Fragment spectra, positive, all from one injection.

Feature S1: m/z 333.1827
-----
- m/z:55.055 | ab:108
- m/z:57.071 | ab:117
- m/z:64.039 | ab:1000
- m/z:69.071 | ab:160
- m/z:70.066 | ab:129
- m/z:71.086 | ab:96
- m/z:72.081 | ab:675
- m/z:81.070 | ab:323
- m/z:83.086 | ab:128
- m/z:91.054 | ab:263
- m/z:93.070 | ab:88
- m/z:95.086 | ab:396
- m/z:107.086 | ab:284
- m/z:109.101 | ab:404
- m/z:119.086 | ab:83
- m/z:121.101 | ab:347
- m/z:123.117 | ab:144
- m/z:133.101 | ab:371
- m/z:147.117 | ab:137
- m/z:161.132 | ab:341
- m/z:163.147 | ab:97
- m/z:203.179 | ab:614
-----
Fragments with one fitting formula: 161.132 C12H17+, 147.117 C11H15+, 123.117 C9H15+, 119.086 C9H11+, 109.101 C8H13+, 107.086 C8H11+, 95.086 C7H11+, 93.070 C7H9+, 91.054 C7H7+, 83.086 C6H11+, 81.070 C6H9+, 72.081 C4H10N+, 71.086 C5H11+, 70.066 C4H8N+, 69.071 C5H9+, 57.071 C4H9+, 55.055 C4H7+. Formula: undetermined. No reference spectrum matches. Retention time: 6.0 min.

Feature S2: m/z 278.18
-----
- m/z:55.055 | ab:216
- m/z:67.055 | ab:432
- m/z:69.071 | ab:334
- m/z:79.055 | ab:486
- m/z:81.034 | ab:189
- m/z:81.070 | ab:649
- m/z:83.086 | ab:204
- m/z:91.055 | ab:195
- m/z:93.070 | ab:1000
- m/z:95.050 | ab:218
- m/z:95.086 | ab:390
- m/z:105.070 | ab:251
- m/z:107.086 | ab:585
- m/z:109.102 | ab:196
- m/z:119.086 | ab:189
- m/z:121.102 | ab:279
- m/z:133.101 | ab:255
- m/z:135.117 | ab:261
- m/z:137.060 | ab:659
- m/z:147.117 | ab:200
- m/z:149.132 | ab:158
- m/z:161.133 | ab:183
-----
Fragments with one fitting formula: 83.086 C6H11+, 69.071 C5H9+, 67.055 C5H7+. Formula: undetermined. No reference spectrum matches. Retention time: 6.1 min.

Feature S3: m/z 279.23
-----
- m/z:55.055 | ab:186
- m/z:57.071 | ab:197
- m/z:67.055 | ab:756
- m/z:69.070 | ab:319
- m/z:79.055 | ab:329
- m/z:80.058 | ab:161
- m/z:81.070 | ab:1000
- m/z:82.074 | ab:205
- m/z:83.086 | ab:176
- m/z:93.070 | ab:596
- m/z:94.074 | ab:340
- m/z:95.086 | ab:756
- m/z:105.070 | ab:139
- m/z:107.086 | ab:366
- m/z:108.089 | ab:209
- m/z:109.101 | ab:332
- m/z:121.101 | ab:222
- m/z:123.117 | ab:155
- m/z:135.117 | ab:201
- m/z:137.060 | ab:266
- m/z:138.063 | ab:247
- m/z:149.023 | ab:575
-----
Fragments with one fitting formula: 123.117 C9H15+, 83.086 C6H11+, 79.055 C6H7+, 69.070 C5H9+, 67.055 C5H7+, 57.071 C4H9+, 55.055 C4H7+. Formula: undetermined. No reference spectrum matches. Retention time: 6.1 min.

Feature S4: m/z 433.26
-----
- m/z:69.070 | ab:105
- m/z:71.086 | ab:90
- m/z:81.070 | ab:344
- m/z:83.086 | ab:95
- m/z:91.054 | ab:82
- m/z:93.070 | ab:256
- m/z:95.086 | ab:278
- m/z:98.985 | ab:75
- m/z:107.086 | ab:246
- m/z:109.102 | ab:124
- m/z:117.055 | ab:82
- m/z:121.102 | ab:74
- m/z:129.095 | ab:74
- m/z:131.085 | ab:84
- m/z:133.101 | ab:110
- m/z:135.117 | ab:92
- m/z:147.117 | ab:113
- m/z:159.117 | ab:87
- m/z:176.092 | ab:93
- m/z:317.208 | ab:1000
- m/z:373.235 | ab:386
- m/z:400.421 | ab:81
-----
Fragments with one fitting formula: 159.117 C12H15+, 147.117 C11H15+, 131.085 C10H11+, 117.055 C5H9O3+, 109.102 C8H13+, 107.086 C8H11+, 95.086 C7H11+, 93.070 C7H9+, 91.054 C7H7+, 83.086 C6H11+, 81.070 C6H9+, 71.086 C5H11+, 69.070 C5H9+. Formula: undetermined. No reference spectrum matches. Retention time: 6.1 min.

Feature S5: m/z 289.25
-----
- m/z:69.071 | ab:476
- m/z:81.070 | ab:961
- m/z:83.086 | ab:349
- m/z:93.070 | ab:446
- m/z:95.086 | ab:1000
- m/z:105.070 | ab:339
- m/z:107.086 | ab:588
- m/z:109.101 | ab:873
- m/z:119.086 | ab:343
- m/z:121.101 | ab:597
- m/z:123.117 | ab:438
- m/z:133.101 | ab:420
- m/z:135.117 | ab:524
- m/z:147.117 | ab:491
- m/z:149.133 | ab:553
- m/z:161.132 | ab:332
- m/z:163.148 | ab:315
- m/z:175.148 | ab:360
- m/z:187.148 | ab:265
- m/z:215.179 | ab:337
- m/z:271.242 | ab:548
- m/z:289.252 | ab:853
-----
Fragments with one fitting formula: 123.117 C9H15+, 109.101 C8H13+, 95.086 C7H11+, 83.086 C6H11+, 81.070 C6H9+, 69.071 C5H9+. Formula: undetermined. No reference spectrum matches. Retention time: 6.1 min.

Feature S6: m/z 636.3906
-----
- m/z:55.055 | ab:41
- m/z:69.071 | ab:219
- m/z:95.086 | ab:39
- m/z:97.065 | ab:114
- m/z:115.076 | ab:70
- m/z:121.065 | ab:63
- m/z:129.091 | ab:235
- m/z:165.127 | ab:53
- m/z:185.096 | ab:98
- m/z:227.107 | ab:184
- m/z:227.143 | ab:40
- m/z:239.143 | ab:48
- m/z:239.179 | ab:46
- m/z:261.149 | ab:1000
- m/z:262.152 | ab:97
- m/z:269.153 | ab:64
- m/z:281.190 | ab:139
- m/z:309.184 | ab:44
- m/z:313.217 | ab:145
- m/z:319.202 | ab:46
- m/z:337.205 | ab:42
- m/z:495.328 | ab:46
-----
Fragments with one fitting formula: 129.091 C7H13O2+, 121.065 C8H9O+, 115.076 C6H11O2+, 97.065 C6H9O+, 69.071 C5H9+. Formula: undetermined. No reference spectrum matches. Retention time: 6.1 min.

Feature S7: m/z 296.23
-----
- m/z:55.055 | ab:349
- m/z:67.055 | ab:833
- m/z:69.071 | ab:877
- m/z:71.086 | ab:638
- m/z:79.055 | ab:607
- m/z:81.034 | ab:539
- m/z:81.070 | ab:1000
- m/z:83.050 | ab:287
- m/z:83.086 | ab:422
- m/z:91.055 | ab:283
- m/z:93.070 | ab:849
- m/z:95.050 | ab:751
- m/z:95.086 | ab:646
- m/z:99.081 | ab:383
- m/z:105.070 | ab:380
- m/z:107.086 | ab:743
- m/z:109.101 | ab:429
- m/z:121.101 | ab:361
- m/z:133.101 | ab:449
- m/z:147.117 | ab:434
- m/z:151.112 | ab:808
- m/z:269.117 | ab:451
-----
A weak lead: FA 18:3;O, C18H30O3, [M+H]+. What was isolated is the M+1 isotope of that ion. Retention time: 6.1 min.

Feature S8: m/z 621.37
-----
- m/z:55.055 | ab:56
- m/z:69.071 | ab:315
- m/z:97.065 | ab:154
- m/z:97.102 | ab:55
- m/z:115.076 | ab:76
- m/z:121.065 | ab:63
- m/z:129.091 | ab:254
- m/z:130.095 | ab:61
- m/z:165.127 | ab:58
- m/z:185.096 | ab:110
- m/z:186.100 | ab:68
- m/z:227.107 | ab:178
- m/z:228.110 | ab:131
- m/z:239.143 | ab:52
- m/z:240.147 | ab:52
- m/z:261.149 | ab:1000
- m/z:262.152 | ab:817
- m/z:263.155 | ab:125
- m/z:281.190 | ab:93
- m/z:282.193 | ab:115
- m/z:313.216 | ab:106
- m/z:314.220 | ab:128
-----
Fragments with one fitting formula: 165.127 C11H17O+, 129.091 C7H13O2+, 121.065 C8H9O+, 115.076 C6H11O2+, 97.102 C7H13+, 97.065 C6H9O+, 69.071 C5H9+, 55.055 C4H7+. Formula: undetermined. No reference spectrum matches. Retention time: 6.1 min.

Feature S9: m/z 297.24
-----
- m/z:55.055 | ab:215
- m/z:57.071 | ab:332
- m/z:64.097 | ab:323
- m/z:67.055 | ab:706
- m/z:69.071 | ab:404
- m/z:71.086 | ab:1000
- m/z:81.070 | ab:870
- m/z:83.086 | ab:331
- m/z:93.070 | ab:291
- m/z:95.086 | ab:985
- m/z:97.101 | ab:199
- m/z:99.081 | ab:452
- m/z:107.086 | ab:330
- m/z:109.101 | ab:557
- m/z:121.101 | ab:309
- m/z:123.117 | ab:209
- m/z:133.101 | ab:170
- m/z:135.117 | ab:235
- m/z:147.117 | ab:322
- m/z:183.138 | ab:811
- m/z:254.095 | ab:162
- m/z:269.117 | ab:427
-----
Fragments with one fitting formula: 97.101 C7H13+, 95.086 C7H11+, 93.070 C7H9+, 83.086 C6H11+, 81.070 C6H9+, 71.086 C5H11+, 69.071 C5H9+, 67.055 C5H7+, 57.071 C4H9+, 55.055 C4H7+. Formula: undetermined. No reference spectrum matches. Retention time: 6.1 min.

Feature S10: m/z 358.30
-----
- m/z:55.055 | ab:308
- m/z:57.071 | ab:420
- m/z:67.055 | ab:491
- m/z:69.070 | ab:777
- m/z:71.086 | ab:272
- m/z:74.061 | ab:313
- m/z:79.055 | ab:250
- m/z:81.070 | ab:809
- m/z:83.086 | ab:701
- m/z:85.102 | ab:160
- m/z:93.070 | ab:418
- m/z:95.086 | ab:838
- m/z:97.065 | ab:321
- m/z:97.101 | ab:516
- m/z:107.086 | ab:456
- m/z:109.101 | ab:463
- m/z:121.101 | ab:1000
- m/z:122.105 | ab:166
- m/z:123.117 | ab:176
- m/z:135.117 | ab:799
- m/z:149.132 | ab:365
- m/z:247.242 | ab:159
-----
Fragments with one fitting formula: 149.132 C11H17+, 123.117 C9H15+, 109.101 C8H13+, 107.086 C8H11+, 97.101 C7H13+, 97.065 C6H9O+, 95.086 C7H11+, 93.070 C7H9+, 85.102 C6H13+, 83.086 C6H11+, 81.070 C6H9+, 79.055 C6H7+, 74.061 C3H8NO+, 71.086 C5H11+, 69.070 C5H9+, 67.055 C5H7+, 57.071 C4H9+, 55.055 C4H7+. Formula: undetermined. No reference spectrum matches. Retention time: 6.1 min.

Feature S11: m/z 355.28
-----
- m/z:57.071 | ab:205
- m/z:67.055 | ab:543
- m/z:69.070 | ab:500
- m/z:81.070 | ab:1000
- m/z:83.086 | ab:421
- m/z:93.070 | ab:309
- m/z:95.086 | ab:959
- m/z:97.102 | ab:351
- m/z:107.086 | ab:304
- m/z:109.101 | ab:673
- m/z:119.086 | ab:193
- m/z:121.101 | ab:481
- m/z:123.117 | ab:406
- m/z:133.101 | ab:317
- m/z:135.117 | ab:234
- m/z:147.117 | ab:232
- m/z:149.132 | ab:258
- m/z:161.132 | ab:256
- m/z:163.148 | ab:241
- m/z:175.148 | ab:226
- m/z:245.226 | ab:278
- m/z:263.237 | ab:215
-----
Fragments with one fitting formula: 149.132 C11H17+, 147.117 C11H15+, 123.117 C9H15+, 119.086 C9H11+, 109.101 C8H13+, 107.086 C8H11+, 97.102 C7H13+, 95.086 C7H11+, 93.070 C7H9+, 83.086 C6H11+, 81.070 C6H9+, 69.070 C5H9+, 67.055 C5H7+, 57.071 C4H9+. Formula: undetermined. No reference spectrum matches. Retention time: 6.2 min.

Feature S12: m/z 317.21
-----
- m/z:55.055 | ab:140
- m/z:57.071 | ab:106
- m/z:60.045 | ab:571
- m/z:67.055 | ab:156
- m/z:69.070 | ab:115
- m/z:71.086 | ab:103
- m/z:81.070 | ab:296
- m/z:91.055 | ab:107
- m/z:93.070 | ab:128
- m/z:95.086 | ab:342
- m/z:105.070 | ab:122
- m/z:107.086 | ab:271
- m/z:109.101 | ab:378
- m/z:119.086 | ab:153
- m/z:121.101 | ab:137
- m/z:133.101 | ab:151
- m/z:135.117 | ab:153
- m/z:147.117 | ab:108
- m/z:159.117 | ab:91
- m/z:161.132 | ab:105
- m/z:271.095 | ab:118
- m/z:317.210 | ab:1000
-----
Fragments with one fitting formula: 161.132 C12H17+, 159.117 C12H15+, 147.117 C11H15+, 119.086 C9H11+, 109.101 C8H13+, 107.086 C8H11+, 105.070 C8H9+, 95.086 C7H11+, 93.070 C7H9+, 91.055 C7H7+, 81.070 C6H9+, 71.086 C5H11+, 69.070 C5H9+, 67.055 C5H7+, 60.045 C2H6NO+, 57.071 C4H9+, 55.055 C4H7+. Formula: undetermined. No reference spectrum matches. Retention time: 6.2 min.

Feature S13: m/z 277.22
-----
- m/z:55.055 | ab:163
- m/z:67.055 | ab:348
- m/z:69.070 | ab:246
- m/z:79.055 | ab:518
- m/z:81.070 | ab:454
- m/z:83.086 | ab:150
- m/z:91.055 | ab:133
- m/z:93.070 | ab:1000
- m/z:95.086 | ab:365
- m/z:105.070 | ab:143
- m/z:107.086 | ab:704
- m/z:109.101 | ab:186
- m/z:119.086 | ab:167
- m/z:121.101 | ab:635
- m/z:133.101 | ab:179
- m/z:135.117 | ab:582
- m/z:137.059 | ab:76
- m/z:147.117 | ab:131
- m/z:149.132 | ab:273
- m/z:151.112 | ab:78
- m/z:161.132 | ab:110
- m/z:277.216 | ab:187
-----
Fragments with one fitting formula: 69.070 C5H9+, 67.055 C5H7+, 55.055 C4H7+. Formula: undetermined. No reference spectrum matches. Retention time: 6.2 min.

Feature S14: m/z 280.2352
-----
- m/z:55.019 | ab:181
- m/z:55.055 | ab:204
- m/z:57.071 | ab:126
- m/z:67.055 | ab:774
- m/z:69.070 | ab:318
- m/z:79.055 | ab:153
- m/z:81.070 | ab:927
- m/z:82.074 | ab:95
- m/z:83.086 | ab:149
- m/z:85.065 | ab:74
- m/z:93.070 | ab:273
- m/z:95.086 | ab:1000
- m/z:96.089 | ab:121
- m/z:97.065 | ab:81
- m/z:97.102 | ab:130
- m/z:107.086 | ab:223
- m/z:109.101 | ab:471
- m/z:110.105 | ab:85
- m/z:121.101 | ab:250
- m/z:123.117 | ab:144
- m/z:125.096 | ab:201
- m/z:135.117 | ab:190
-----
Composition C18H31O2+; not identified further. What was isolated is the M+1 isotope of that ion. Retention time: 6.2 min.

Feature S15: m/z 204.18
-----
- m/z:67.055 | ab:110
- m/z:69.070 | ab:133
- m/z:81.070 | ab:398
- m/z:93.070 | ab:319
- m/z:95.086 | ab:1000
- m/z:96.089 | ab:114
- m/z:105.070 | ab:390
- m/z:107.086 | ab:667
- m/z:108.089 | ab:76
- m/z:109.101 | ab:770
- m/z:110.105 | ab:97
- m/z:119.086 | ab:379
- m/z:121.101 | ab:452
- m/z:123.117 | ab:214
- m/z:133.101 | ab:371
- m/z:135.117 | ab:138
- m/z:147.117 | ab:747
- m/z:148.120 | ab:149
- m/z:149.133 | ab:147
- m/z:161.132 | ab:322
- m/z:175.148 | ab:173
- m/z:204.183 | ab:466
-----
Formula: undetermined. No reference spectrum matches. Retention time: 6.2 min.

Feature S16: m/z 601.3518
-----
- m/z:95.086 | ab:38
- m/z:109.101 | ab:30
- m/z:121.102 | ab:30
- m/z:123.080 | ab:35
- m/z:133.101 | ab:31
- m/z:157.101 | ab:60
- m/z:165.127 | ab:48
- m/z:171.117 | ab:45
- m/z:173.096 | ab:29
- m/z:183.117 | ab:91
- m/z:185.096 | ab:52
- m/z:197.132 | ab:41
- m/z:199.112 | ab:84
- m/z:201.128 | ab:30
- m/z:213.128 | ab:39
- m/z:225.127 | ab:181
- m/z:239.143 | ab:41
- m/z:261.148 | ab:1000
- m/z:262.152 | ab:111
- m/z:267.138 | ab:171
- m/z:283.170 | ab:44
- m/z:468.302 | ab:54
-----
Fragments with one fitting formula: 157.101 C12H13+. Formula: undetermined. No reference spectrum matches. Retention time: 6.2 min.

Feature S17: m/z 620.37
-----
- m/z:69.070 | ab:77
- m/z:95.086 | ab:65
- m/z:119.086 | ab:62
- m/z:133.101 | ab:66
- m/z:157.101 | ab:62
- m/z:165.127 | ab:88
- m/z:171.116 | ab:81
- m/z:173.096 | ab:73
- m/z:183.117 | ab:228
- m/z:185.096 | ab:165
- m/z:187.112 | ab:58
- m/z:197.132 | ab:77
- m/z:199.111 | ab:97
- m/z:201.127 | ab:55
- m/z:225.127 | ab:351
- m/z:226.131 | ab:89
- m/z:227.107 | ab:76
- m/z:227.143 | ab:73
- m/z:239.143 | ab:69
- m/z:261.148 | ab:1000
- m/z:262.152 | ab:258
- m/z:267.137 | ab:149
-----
Fragments with one fitting formula: 157.101 C12H13+, 119.086 C9H11+, 95.086 C7H11+, 69.070 C5H9+. Formula: undetermined. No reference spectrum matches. Retention time: 6.2 min.

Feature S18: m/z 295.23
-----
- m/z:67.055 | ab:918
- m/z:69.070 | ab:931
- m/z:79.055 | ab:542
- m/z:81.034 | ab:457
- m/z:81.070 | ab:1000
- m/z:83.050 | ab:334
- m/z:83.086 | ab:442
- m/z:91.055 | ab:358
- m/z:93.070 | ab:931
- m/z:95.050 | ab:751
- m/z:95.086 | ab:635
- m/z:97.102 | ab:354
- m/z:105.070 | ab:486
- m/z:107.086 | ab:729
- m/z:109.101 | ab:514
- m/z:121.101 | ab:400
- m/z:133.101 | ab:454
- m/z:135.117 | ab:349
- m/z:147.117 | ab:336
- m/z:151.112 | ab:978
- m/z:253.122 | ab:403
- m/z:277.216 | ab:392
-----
Fragments with one fitting formula: 95.086 C7H11+, 95.050 C6H7O+, 93.070 C7H9+, 91.055 C7H7+, 83.086 C6H11+, 83.050 C5H7O+, 81.070 C6H9+, 81.034 C5H5O+, 79.055 C6H7+, 69.070 C5H9+, 67.055 C5H7+. Formula: undetermined. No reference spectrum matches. Retention time: 6.2 min.

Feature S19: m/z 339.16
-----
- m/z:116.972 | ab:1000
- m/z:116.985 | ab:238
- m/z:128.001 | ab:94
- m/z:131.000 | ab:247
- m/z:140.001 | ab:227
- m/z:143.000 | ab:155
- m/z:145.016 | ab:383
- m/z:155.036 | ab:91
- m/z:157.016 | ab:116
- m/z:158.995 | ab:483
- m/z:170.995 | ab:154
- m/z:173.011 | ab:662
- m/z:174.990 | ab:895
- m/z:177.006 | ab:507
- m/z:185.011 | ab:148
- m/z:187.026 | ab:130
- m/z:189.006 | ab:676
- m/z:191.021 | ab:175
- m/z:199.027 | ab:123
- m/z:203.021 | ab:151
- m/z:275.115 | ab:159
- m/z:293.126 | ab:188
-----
Formula: undetermined. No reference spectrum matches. Retention time: 6.2 min.

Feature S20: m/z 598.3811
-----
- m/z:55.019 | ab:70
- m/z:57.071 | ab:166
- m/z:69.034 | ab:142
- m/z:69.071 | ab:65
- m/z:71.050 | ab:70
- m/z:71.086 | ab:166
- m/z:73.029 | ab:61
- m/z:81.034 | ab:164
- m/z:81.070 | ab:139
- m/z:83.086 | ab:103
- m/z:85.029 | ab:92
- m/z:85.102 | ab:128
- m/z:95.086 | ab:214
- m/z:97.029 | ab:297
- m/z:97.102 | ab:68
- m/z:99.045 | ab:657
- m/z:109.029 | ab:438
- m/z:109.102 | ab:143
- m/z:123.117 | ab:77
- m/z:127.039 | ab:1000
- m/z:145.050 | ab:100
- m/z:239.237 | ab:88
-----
Fragments with one fitting formula: 145.050 C6H9O4+, 127.039 C6H7O3+, 123.117 C9H15+, 109.102 C8H13+, 109.029 C6H5O2+, 99.045 C5H7O2+, 97.102 C7H13+, 97.029 C5H5O2+, 95.086 C7H11+, 85.102 C6H13+, 85.029 C4H5O2+, 83.086 C6H11+, 81.070 C6H9+, 81.034 C5H5O+, 73.029 C3H5O2+, 71.086 C5H11+, 71.050 C4H7O+, 69.071 C5H9+, 69.034 C4H5O+. Formula: undetermined. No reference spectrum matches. Retention time: 6.3 min.

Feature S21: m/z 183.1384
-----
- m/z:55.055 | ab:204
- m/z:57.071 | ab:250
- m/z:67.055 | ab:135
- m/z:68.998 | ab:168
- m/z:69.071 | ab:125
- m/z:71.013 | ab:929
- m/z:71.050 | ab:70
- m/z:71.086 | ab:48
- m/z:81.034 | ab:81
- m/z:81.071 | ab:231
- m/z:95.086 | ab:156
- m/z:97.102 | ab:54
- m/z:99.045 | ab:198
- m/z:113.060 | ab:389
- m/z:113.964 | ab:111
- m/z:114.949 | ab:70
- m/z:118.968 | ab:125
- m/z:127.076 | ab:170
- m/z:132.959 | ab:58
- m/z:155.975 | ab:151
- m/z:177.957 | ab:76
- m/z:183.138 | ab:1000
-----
Fragments with one fitting formula: 127.076 C7H11O2+, 113.060 C6H9O2+, 99.045 C5H7O2+, 97.102 C7H13+, 95.086 C7H11+, 81.071 C6H9+, 81.034 C5H5O+, 71.086 C5H11+, 71.050 C4H7O+, 71.013 C3H3O2+, 69.071 C5H9+, 67.055 C5H7+. Formula: undetermined. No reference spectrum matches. Retention time: 6.3 min.

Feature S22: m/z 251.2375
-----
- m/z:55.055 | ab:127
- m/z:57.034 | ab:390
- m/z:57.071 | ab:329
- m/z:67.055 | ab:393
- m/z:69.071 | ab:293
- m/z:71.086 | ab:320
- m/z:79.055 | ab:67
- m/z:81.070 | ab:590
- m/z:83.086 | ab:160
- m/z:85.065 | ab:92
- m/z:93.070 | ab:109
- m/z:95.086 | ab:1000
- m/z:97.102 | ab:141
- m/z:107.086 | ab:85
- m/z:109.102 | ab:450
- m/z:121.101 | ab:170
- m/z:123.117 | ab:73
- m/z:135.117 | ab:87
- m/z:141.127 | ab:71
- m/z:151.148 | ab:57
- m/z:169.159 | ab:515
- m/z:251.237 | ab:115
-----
Fragments with one fitting formula: 169.159 C11H21O+, 151.148 C11H19+, 141.127 C9H17O+, 123.117 C9H15+, 109.102 C8H13+, 107.086 C8H11+, 97.102 C7H13+, 95.086 C7H11+, 93.070 C7H9+, 85.065 C5H9O+, 83.086 C6H11+, 81.070 C6H9+, 79.055 C6H7+, 71.086 C5H11+, 69.071 C5H9+, 67.055 C5H7+, 57.071 C4H9+, 57.034 C3H5O+, 55.055 C4H7+. Formula: undetermined. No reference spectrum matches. Retention time: 6.3 min.

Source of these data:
Organism or sample type: Euphorbiaceae
Acquired on: Q-Exactive Plus
Preparation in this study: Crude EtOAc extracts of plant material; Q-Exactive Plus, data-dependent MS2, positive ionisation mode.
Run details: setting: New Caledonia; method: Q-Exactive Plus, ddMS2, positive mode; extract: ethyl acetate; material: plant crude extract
Project: New Caledonian Euphorbiaceae part1
